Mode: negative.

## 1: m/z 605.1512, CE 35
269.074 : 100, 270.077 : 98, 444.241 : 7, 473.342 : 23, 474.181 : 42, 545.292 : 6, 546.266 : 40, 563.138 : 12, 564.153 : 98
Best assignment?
Best ion formula, uncertain: C28H29O15-. This scan alone may not settle the call. tR 4625 s.

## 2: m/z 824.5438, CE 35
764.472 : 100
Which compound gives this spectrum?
Best ion formula, uncertain: C45H79NO10P-. Some main peaks are unassigned, so the spectrum may be mixed. tR 4624 s.

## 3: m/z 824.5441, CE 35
764.811 : 25, 765.504 : 100 "C43H74O9P- loss of C2H5NO", 779.474 : 7
What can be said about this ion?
Tentatively the lipid PC 36:5 (C44H78NO8P, [M+HCOO]-). tR 4615 s.

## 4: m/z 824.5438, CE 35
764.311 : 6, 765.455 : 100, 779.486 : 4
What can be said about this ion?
Best ion formula, uncertain: C45H79NO10P-. tR 4618 s.

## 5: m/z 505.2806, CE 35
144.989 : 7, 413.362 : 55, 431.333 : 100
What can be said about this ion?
Best ion formula, uncertain: C28H41O8-. This scan alone may not settle the call. Some main peaks are unassigned, so the spectrum may be mixed. tR 4627 s.

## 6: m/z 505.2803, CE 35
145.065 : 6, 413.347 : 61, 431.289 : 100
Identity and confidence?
Best ion formula, uncertain: C28H41O8-. This scan alone may not settle the call. Some main peaks are unassigned, so the spectrum may be mixed. tR 4630 s.

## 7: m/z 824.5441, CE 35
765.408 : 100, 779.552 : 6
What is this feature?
Best ion formula, uncertain: C45H79NO10P-. This scan alone may not settle the call. Some main peaks are unassigned, so the spectrum may be mixed. tR 4612 s.

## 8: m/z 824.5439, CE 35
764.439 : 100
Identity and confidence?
Best ion formula, uncertain: C45H79NO10P-. This scan alone may not settle the call. Some main peaks are unassigned, so the spectrum may be mixed. tR 4627 s.

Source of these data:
Listed for the study as a whole: Petroselinum crispum, blank sample
Mass spectrometer: LTQ-FT (Thermo Fisher Scientific)
Run details: treatment: greenhouse grown, 34S labeled; organism: Petroselinum crispum; tissue: shoot
Title: LC-MS analysis of parsley
